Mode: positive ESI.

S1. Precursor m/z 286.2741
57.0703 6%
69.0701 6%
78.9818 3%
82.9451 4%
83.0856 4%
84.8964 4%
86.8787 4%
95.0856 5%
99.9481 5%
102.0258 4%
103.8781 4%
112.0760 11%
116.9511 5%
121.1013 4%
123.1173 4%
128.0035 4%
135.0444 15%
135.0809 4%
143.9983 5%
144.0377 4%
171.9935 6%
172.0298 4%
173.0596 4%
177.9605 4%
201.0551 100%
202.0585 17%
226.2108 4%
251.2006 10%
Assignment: Peaks explained: 112.0760 C6H10NO+, 95.0856 C7H11+, 69.0701 C5H9+, 57.0703 C4H9+. Tentative composition C17H36NO2+. Much of the strong signal is not assigned to this ion. Retention time: 322 s.

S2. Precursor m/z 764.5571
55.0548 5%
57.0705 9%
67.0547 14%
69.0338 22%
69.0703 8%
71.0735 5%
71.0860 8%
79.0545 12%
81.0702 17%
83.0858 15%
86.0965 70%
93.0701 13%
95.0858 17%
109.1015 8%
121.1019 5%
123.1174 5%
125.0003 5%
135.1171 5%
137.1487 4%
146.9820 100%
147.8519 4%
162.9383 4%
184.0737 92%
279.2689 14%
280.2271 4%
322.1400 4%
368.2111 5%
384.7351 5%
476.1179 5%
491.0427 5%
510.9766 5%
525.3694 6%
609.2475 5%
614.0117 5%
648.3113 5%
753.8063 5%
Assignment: Fragments: 146.9820 C2H5NaO4P+, 95.0858 C7H11+, 86.0965 C5H12N+, 69.0338 C4H5O+. Tentative composition C42H80NNaO7P+. Retention time: 380 s.

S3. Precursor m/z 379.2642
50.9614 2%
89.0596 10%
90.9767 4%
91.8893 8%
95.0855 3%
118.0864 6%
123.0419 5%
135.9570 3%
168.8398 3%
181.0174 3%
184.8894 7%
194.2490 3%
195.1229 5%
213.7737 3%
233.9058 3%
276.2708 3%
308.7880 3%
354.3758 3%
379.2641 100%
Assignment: Fragments with one fitting formula: 118.0864 C5H12NO2+, 95.0855 C7H11+, 89.0596 C4H9O2+. Retention time: 385 s.

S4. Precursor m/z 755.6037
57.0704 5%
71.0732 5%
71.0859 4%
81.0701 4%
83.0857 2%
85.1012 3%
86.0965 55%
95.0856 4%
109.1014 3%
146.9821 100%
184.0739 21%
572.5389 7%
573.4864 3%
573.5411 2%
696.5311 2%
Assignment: Peaks explained: 572.5389 C36H71NNaO2+, 146.9821 C2H5NaO4P+, 86.0965 C5H12N+. Likely formula C41H85N2O6P ([M+Na]+, ion C41H85N2NaO6P+). Retention time: 396 s.

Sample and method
Sample origin: Homo sapiens
Instrument: Q Exactive
Study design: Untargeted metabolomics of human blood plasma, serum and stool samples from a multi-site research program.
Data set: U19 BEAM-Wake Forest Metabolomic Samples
